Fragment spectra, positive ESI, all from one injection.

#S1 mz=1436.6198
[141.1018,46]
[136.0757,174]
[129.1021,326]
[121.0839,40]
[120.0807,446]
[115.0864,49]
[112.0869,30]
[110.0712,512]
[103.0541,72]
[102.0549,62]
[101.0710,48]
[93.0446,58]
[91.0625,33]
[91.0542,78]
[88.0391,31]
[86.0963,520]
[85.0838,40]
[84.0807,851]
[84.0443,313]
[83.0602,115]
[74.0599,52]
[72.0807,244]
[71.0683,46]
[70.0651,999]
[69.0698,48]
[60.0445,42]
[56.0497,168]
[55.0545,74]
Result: Low-mass fragments fit 136.0757 C8H10NO+, 129.1021 C6H13N2O+, 120.0807 C8H10N+, 110.0712 C5H8N3+, 103.0541 C8H7+, 102.0549 C4H8NO2+, 93.0446 C5H5N2+, 91.0542 C7H7+, 86.0963 C5H12N+, 84.0807 C5H10N+, 84.0443 C4H6NO+, 83.0602 C4H7N2+, 74.0599 C3H8NO+, 72.0807 C4H10N+, 70.0651 C4H8N+, 56.0497 C3H6N+, 55.0545 C4H7+. Possible markers: 136.0757 (tyrosine immonium), 120.0807 (phenylalanine immonium), 110.0712 (histidine immonium). No formula scored well. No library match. Eluted at 4.9 min.

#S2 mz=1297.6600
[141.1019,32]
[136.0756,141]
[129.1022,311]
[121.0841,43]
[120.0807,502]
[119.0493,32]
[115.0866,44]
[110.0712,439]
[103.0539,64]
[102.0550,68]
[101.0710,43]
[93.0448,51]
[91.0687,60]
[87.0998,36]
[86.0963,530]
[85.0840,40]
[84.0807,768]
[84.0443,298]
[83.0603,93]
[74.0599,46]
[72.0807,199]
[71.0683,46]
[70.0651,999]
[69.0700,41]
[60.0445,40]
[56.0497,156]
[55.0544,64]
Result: Low-mass fragments fit 136.0756 C8H10NO+, 129.1022 C6H13N2O+, 120.0807 C8H10N+, 110.0712 C5H8N3+, 103.0539 C8H7+, 102.0550 C4H8NO2+, 93.0448 C5H5N2+, 86.0963 C5H12N+, 84.0807 C5H10N+, 84.0443 C4H6NO+, 83.0603 C4H7N2+, 72.0807 C4H10N+, 70.0651 C4H8N+, 56.0497 C3H6N+, 55.0544 C4H7+. Possible markers: 120.0807 (phenylalanine immonium), 110.0712 (histidine immonium), 86.0963 (leucine or isoleucine immonium). No formula scored well. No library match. Eluted at 4.9 min.

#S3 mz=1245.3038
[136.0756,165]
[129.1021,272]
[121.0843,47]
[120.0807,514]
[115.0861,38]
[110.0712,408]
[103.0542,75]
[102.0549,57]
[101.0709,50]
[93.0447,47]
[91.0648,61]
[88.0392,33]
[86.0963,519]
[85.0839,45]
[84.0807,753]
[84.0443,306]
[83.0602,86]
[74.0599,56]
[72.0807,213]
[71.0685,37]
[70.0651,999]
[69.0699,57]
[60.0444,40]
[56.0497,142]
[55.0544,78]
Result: Low-mass fragments fit 136.0756 C8H10NO+, 129.1021 C6H13N2O+, 120.0807 C8H10N+, 110.0712 C5H8N3+, 103.0542 C8H7+, 102.0549 C4H8NO2+, 101.0709 C4H9N2O+, 86.0963 C5H12N+, 84.0807 C5H10N+, 84.0443 C4H6NO+, 83.0602 C4H7N2+, 74.0599 C3H8NO+, 72.0807 C4H10N+, 70.0651 C4H8N+, 69.0699 C5H9+, 56.0497 C3H6N+, 55.0544 C4H7+. Possible markers: 136.0756 (tyrosine immonium), 120.0807 (phenylalanine immonium), 110.0712 (histidine immonium). No formula scored well. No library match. Eluted at 4.9 min.

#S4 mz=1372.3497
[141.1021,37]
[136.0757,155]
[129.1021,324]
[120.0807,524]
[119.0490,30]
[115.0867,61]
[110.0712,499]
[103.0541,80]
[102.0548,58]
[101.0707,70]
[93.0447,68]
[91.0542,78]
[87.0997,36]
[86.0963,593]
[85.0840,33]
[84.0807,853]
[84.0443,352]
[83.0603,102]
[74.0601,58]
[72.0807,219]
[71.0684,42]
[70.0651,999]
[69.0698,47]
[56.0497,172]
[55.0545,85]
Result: Low-mass fragments fit 136.0757 C8H10NO+, 129.1021 C6H13N2O+, 120.0807 C8H10N+, 115.0867 C5H11N2O+, 110.0712 C5H8N3+, 103.0541 C8H7+, 102.0548 C4H8NO2+, 101.0707 C4H9N2O+, 93.0447 C5H5N2+, 91.0542 C7H7+, 86.0963 C5H12N+, 84.0807 C5H10N+, 84.0443 C4H6NO+, 83.0603 C4H7N2+, 74.0601 C3H8NO+, 72.0807 C4H10N+, 70.0651 C4H8N+, 56.0497 C3H6N+, 55.0545 C4H7+. Possible markers: 136.0757 (tyrosine immonium), 120.0807 (phenylalanine immonium), 110.0712 (histidine immonium). No formula scored well. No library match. Eluted at 4.9 min.

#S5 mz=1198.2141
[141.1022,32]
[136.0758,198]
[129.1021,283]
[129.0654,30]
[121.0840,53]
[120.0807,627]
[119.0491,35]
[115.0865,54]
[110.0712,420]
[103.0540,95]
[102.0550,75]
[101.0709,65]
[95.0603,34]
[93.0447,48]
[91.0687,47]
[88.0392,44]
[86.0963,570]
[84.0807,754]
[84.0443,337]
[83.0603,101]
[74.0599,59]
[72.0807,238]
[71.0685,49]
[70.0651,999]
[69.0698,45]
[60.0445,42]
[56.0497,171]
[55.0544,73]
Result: Low-mass fragments fit 136.0758 C8H10NO+, 129.1021 C6H13N2O+, 120.0807 C8H10N+, 115.0865 C5H11N2O+, 110.0712 C5H8N3+, 103.0540 C8H7+, 102.0550 C4H8NO2+, 101.0709 C4H9N2O+, 86.0963 C5H12N+, 84.0807 C5H10N+, 84.0443 C4H6NO+, 83.0603 C4H7N2+, 74.0599 C3H8NO+, 72.0807 C4H10N+, 70.0651 C4H8N+, 56.0497 C3H6N+, 55.0544 C4H7+. Possible markers: 136.0758 (tyrosine immonium), 120.0807 (phenylalanine immonium), 110.0712 (histidine immonium). No formula scored well. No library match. Eluted at 4.9 min.

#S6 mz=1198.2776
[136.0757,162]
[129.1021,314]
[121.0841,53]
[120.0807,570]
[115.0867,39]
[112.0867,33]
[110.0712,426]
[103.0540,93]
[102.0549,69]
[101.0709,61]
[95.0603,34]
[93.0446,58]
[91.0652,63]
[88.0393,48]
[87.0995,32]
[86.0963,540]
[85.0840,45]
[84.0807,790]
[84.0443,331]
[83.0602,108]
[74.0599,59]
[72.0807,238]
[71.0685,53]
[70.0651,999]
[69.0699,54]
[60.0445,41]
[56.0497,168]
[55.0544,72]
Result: Low-mass fragments fit 136.0757 C8H10NO+, 129.1021 C6H13N2O+, 120.0807 C8H10N+, 110.0712 C5H8N3+, 103.0540 C8H7+, 102.0549 C4H8NO2+, 101.0709 C4H9N2O+, 93.0446 C5H5N2+, 86.0963 C5H12N+, 84.0807 C5H10N+, 84.0443 C4H6NO+, 83.0602 C4H7N2+, 74.0599 C3H8NO+, 72.0807 C4H10N+, 70.0651 C4H8N+, 69.0699 C5H9+, 56.0497 C3H6N+, 55.0544 C4H7+. Possible markers: 136.0757 (tyrosine immonium), 120.0807 (phenylalanine immonium), 110.0712 (histidine immonium). No formula scored well. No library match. Eluted at 4.9 min.

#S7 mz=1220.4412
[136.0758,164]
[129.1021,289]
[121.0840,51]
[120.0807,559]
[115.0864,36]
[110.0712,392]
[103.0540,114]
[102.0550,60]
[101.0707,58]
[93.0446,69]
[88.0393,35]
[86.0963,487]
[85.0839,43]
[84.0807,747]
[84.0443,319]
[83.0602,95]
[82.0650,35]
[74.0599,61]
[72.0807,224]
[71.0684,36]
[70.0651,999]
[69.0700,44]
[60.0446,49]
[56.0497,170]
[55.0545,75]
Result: Low-mass fragments fit 136.0758 C8H10NO+, 129.1021 C6H13N2O+, 120.0807 C8H10N+, 110.0712 C5H8N3+, 103.0540 C8H7+, 102.0550 C4H8NO2+, 101.0707 C4H9N2O+, 93.0446 C5H5N2+, 86.0963 C5H12N+, 84.0807 C5H10N+, 84.0443 C4H6NO+, 83.0602 C4H7N2+, 74.0599 C3H8NO+, 72.0807 C4H10N+, 70.0651 C4H8N+, 56.0497 C3H6N+, 55.0545 C4H7+. Possible markers: 136.0758 (tyrosine immonium), 120.0807 (phenylalanine immonium), 110.0712 (histidine immonium). No formula scored well. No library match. Eluted at 4.9 min.

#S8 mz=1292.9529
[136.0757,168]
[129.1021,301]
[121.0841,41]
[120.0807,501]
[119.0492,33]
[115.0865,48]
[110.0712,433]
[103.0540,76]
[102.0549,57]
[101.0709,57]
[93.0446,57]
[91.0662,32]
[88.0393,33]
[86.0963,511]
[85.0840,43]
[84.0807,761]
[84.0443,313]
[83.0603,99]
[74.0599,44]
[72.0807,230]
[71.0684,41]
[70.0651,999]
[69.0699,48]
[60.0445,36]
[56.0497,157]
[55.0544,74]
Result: Low-mass fragments fit 136.0757 C8H10NO+, 129.1021 C6H13N2O+, 120.0807 C8H10N+, 110.0712 C5H8N3+, 103.0540 C8H7+, 102.0549 C4H8NO2+, 101.0709 C4H9N2O+, 93.0446 C5H5N2+, 86.0963 C5H12N+, 84.0807 C5H10N+, 84.0443 C4H6NO+, 83.0603 C4H7N2+, 72.0807 C4H10N+, 70.0651 C4H8N+, 56.0497 C3H6N+, 55.0544 C4H7+. Possible markers: 136.0757 (tyrosine immonium), 120.0807 (phenylalanine immonium), 110.0712 (histidine immonium). No formula scored well. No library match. Eluted at 4.9 min.

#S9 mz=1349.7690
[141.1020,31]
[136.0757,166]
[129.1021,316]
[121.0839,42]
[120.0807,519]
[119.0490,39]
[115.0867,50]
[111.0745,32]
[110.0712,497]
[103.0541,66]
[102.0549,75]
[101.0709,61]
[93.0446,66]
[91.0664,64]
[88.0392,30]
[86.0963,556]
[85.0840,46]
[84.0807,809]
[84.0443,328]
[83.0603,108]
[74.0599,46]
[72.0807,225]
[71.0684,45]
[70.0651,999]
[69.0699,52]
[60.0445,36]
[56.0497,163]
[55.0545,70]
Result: Low-mass fragments fit 136.0757 C8H10NO+, 129.1021 C6H13N2O+, 120.0807 C8H10N+, 110.0712 C5H8N3+, 103.0541 C8H7+, 102.0549 C4H8NO2+, 101.0709 C4H9N2O+, 93.0446 C5H5N2+, 86.0963 C5H12N+, 84.0807 C5H10N+, 84.0443 C4H6NO+, 83.0603 C4H7N2+, 72.0807 C4H10N+, 70.0651 C4H8N+, 69.0699 C5H9+, 56.0497 C3H6N+, 55.0545 C4H7+. Possible markers: 136.0757 (tyrosine immonium), 120.0807 (phenylalanine immonium), 110.0712 (histidine immonium). No formula scored well. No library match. Eluted at 4.9 min.

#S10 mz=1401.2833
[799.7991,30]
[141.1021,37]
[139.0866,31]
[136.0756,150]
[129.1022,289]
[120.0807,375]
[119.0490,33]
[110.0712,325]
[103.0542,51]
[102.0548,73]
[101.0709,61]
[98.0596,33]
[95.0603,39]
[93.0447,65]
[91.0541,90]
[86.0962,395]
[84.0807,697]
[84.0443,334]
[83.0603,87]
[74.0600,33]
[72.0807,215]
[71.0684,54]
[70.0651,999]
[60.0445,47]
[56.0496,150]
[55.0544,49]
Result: Low-mass fragments fit 136.0756 C8H10NO+, 129.1022 C6H13N2O+, 120.0807 C8H10N+, 110.0712 C5H8N3+, 103.0542 C8H7+, 102.0548 C4H8NO2+, 101.0709 C4H9N2O+, 93.0447 C5H5N2+, 91.0541 C7H7+, 86.0962 C5H12N+, 84.0807 C5H10N+, 84.0443 C4H6NO+, 83.0603 C4H7N2+, 72.0807 C4H10N+, 70.0651 C4H8N+, 56.0496 C3H6N+. Possible markers: 136.0756 (tyrosine immonium), 120.0807 (phenylalanine immonium), 110.0712 (histidine immonium). No formula scored well. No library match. Eluted at 4.9 min.

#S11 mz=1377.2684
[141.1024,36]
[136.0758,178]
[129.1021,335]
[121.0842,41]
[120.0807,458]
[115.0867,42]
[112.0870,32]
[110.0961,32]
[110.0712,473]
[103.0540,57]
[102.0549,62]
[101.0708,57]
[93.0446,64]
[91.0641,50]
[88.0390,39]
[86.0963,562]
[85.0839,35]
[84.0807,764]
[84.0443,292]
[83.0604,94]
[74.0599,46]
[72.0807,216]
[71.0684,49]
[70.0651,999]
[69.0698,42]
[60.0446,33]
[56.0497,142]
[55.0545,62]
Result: Low-mass fragments fit 136.0758 C8H10NO+, 129.1021 C6H13N2O+, 120.0807 C8H10N+, 110.0712 C5H8N3+, 103.0540 C8H7+, 102.0549 C4H8NO2+, 101.0708 C4H9N2O+, 93.0446 C5H5N2+, 86.0963 C5H12N+, 84.0807 C5H10N+, 84.0443 C4H6NO+, 83.0604 C4H7N2+, 72.0807 C4H10N+, 70.0651 C4H8N+, 56.0497 C3H6N+, 55.0545 C4H7+. Possible markers: 136.0758 (tyrosine immonium), 120.0807 (phenylalanine immonium), 110.0712 (histidine immonium). No formula scored well. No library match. Eluted at 5.0 min.

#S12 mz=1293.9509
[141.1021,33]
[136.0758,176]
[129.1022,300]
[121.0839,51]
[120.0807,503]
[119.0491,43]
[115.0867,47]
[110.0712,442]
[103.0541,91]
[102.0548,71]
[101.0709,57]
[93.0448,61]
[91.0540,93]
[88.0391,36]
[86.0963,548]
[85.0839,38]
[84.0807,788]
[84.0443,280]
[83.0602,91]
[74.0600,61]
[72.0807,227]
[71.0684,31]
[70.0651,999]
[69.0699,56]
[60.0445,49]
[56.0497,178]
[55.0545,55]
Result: Low-mass fragments fit 136.0758 C8H10NO+, 129.1022 C6H13N2O+, 120.0807 C8H10N+, 110.0712 C5H8N3+, 103.0541 C8H7+, 102.0548 C4H8NO2+, 101.0709 C4H9N2O+, 93.0448 C5H5N2+, 91.0540 C7H7+, 86.0963 C5H12N+, 84.0807 C5H10N+, 84.0443 C4H6NO+, 83.0602 C4H7N2+, 74.0600 C3H8NO+, 72.0807 C4H10N+, 70.0651 C4H8N+, 69.0699 C5H9+, 56.0497 C3H6N+, 55.0545 C4H7+. Possible markers: 136.0758 (tyrosine immonium), 120.0807 (phenylalanine immonium), 110.0712 (histidine immonium). No formula scored well. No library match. Eluted at 5.0 min.

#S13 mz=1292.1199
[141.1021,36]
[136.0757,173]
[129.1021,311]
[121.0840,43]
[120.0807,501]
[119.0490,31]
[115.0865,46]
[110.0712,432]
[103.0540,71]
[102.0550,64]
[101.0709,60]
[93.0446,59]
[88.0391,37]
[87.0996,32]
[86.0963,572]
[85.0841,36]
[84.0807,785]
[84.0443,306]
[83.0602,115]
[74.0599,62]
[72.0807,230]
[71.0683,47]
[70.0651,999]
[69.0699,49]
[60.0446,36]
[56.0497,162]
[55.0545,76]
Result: Low-mass fragments fit 136.0757 C8H10NO+, 129.1021 C6H13N2O+, 120.0807 C8H10N+, 110.0712 C5H8N3+, 103.0540 C8H7+, 102.0550 C4H8NO2+, 101.0709 C4H9N2O+, 93.0446 C5H5N2+, 86.0963 C5H12N+, 84.0807 C5H10N+, 84.0443 C4H6NO+, 83.0602 C4H7N2+, 74.0599 C3H8NO+, 72.0807 C4H10N+, 70.0651 C4H8N+, 56.0497 C3H6N+, 55.0545 C4H7+. Possible markers: 136.0757 (tyrosine immonium), 120.0807 (phenylalanine immonium), 110.0712 (histidine immonium). No formula scored well. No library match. Eluted at 4.9 min.

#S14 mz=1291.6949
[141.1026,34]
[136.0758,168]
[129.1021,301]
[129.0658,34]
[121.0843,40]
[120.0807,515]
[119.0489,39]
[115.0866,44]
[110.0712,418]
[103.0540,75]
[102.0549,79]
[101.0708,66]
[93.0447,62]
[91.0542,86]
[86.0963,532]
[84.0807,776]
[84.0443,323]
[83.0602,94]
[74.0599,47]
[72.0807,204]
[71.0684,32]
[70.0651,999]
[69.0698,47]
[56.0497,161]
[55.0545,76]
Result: Low-mass fragments fit 136.0758 C8H10NO+, 129.1021 C6H13N2O+, 120.0807 C8H10N+, 110.0712 C5H8N3+, 103.0540 C8H7+, 102.0549 C4H8NO2+, 101.0708 C4H9N2O+, 93.0447 C5H5N2+, 91.0542 C7H7+, 86.0963 C5H12N+, 84.0807 C5H10N+, 84.0443 C4H6NO+, 83.0602 C4H7N2+, 72.0807 C4H10N+, 70.0651 C4H8N+, 56.0497 C3H6N+, 55.0545 C4H7+. Possible markers: 136.0758 (tyrosine immonium), 120.0807 (phenylalanine immonium), 110.0712 (histidine immonium). No formula scored well. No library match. Eluted at 4.9 min.

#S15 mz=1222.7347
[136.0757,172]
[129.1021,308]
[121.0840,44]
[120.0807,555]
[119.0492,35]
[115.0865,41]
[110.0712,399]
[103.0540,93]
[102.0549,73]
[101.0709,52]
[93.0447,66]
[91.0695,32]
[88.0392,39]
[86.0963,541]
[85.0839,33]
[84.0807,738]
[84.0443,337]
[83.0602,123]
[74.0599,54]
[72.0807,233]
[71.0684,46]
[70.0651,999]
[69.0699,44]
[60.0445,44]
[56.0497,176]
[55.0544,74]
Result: Low-mass fragments fit 136.0757 C8H10NO+, 129.1021 C6H13N2O+, 120.0807 C8H10N+, 110.0712 C5H8N3+, 103.0540 C8H7+, 102.0549 C4H8NO2+, 101.0709 C4H9N2O+, 93.0447 C5H5N2+, 86.0963 C5H12N+, 84.0807 C5H10N+, 84.0443 C4H6NO+, 83.0602 C4H7N2+, 74.0599 C3H8NO+, 72.0807 C4H10N+, 70.0651 C4H8N+, 56.0497 C3H6N+, 55.0544 C4H7+. Possible markers: 136.0757 (tyrosine immonium), 120.0807 (phenylalanine immonium), 110.0712 (histidine immonium). No formula scored well. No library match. Eluted at 4.9 min.

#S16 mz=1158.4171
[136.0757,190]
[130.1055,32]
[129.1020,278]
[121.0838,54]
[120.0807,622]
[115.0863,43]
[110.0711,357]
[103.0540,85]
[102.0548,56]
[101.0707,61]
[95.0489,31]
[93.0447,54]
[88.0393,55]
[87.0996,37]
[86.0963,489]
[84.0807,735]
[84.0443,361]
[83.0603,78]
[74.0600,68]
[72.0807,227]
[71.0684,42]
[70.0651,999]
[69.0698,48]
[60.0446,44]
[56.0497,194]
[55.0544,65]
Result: Low-mass fragments fit 136.0757 C8H10NO+, 129.1020 C6H13N2O+, 120.0807 C8H10N+, 110.0711 C5H8N3+, 103.0540 C8H7+, 102.0548 C4H8NO2+, 101.0707 C4H9N2O+, 93.0447 C5H5N2+, 88.0393 C3H6NO2+, 86.0963 C5H12N+, 84.0807 C5H10N+, 84.0443 C4H6NO+, 83.0603 C4H7N2+, 74.0600 C3H8NO+, 72.0807 C4H10N+, 70.0651 C4H8N+, 56.0497 C3H6N+, 55.0544 C4H7+. Possible markers: 136.0757 (tyrosine immonium), 120.0807 (phenylalanine immonium), 110.0711 (histidine immonium). No formula scored well. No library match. Eluted at 4.9 min.

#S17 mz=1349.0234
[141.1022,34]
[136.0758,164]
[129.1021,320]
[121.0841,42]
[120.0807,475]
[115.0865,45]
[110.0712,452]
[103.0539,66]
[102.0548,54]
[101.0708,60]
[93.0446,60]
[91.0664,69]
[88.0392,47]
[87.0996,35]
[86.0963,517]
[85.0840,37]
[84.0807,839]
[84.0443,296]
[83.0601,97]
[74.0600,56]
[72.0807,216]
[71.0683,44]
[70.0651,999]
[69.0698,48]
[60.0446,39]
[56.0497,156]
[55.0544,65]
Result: Low-mass fragments fit 136.0758 C8H10NO+, 129.1021 C6H13N2O+, 120.0807 C8H10N+, 110.0712 C5H8N3+, 103.0539 C8H7+, 102.0548 C4H8NO2+, 101.0708 C4H9N2O+, 93.0446 C5H5N2+, 86.0963 C5H12N+, 84.0807 C5H10N+, 84.0443 C4H6NO+, 83.0601 C4H7N2+, 74.0600 C3H8NO+, 72.0807 C4H10N+, 70.0651 C4H8N+, 56.0497 C3H6N+, 55.0544 C4H7+. Possible markers: 136.0758 (tyrosine immonium), 120.0807 (phenylalanine immonium), 110.0712 (histidine immonium). No formula scored well. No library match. Eluted at 4.9 min.

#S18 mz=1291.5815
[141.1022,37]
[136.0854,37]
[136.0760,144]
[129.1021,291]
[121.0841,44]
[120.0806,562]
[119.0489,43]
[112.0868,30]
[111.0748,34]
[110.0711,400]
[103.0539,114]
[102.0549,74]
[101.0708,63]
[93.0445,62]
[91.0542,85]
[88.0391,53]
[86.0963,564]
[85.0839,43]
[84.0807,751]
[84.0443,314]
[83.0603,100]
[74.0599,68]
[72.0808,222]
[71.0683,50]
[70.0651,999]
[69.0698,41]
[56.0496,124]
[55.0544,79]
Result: Low-mass fragments fit 136.0760 C8H10NO+, 129.1021 C6H13N2O+, 120.0806 C8H10N+, 110.0711 C5H8N3+, 103.0539 C8H7+, 102.0549 C4H8NO2+, 101.0708 C4H9N2O+, 93.0445 C5H5N2+, 91.0542 C7H7+, 88.0391 C3H6NO2+, 86.0963 C5H12N+, 84.0807 C5H10N+, 84.0443 C4H6NO+, 83.0603 C4H7N2+, 74.0599 C3H8NO+, 72.0808 C4H10N+, 70.0651 C4H8N+, 56.0496 C3H6N+, 55.0544 C4H7+. Possible markers: 120.0806 (phenylalanine immonium), 110.0711 (histidine immonium), 86.0963 (leucine or isoleucine immonium). No formula scored well. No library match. Eluted at 4.9 min.

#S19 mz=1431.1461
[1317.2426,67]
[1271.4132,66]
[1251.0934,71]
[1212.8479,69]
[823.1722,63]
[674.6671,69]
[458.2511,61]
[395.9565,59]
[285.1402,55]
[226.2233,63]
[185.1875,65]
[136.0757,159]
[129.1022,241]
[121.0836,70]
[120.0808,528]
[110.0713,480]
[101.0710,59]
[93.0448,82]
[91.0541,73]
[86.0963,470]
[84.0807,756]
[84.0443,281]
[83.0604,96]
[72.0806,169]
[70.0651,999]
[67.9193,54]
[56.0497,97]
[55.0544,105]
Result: Low-mass fragments fit 136.0757 C8H10NO+, 129.1022 C6H13N2O+, 120.0808 C8H10N+, 110.0713 C5H8N3+, 101.0710 C4H9N2O+, 93.0448 C5H5N2+, 91.0541 C7H7+, 86.0963 C5H12N+, 84.0807 C5H10N+, 84.0443 C4H6NO+, 83.0604 C4H7N2+, 72.0806 C4H10N+, 70.0651 C4H8N+, 56.0497 C3H6N+, 55.0544 C4H7+. Possible markers: 136.0757 (tyrosine immonium), 120.0808 (phenylalanine immonium), 110.0713 (histidine immonium). No formula scored well. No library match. Eluted at 4.9 min.

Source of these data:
Organism or sample type: Mus musculus
Mass spectrometer: Q Exactive
Study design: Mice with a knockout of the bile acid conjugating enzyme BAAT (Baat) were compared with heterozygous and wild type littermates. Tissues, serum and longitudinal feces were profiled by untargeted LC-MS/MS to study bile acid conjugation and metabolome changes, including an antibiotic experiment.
Material: blood serum
Extract: 70% methanol
Data set: BAAT knockout mouse metabolome
Keywords: Mouse, bile acid, BAAT
